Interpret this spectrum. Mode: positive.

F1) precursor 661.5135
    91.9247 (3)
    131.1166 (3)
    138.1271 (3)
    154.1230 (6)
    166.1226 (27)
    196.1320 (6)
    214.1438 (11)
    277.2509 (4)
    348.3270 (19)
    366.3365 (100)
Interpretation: By mass alone: 166.1226 C10H16NO+, 154.1230 C9H16NO+. No confident formula. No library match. Observed at 6.0 min.

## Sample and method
Organism: Homo sapiens
Instrument: Q Exactive
Study design: Pilot study of an anti-inflammatory diet in patients with active rheumatoid arthritis. Plasma and fecal samples were collected from each patient at three time points (T1, T2, T3) during the diet. Food items and blanks were also run.
Material: feces
Clinical group: rheumatoid arthritis
Treatment: anti-inflammatory diet
Time: visit T3
Method: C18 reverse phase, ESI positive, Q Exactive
Extract: methanol-water (1:1)
Project: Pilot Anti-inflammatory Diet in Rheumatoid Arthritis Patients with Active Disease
